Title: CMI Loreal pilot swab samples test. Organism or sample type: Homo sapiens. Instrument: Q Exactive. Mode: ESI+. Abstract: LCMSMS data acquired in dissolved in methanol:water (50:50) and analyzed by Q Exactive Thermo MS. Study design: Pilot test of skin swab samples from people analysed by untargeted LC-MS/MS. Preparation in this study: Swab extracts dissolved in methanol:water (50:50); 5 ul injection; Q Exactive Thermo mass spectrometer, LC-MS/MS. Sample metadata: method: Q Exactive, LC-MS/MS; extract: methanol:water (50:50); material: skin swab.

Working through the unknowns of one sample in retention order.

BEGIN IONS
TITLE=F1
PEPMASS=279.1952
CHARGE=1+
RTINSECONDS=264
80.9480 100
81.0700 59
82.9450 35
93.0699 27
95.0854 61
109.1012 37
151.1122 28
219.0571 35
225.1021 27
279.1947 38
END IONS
Composition C17H27O3+; not identified further. A better scan would help confirm this. Confidence 0.95.

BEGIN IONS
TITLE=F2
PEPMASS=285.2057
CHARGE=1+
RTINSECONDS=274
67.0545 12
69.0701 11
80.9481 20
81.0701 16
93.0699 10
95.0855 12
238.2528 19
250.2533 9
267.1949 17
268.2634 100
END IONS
Mass differences fit H2O to 267.1949. Assigned ions: 267.1949 C16H27O3+, 95.0855 C7H11+, 93.0699 C7H9+, 81.0701 C6H9+, 69.0701 C5H9+, 67.0545 C5H7+. Tentative composition C16H29O4+. Much of the strong signal is not assigned to this ion.

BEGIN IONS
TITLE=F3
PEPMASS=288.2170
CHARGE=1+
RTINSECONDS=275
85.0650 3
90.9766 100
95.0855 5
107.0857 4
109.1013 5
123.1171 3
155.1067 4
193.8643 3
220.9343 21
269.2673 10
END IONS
Composition C15H30NO4+; not identified further. A better scan would help confirm this. Much of the strong signal is not assigned to this ion.
